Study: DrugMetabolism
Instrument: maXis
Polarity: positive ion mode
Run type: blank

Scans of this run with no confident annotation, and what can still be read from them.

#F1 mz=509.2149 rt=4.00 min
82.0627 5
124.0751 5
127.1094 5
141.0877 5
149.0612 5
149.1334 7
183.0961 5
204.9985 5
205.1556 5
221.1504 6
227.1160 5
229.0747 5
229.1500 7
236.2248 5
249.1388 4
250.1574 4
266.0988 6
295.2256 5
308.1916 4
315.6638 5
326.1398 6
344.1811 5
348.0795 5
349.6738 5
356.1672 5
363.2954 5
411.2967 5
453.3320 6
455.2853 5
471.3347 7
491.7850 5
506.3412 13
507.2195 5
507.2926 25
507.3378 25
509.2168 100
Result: Low-mass fragments fit 149.1334 C11H17+. Formula: undetermined. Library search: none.

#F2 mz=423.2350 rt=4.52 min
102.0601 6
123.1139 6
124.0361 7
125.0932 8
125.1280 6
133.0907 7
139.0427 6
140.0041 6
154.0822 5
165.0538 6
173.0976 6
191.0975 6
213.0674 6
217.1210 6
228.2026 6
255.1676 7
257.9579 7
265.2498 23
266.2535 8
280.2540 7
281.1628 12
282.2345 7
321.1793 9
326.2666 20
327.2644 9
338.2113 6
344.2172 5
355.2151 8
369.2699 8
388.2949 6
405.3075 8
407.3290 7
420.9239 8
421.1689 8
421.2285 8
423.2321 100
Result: Formula: undetermined. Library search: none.

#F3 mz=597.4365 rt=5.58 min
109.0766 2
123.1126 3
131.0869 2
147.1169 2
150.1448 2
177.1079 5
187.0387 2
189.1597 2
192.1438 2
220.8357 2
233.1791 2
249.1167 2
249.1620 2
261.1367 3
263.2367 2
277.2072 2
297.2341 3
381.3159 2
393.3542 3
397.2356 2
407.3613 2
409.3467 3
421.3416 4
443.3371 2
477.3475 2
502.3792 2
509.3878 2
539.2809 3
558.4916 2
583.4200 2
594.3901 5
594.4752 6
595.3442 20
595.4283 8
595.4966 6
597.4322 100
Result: Low-mass fragments fit 147.1169 C11H15+, 109.0766 C6H9N2+. Formula: undetermined. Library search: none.
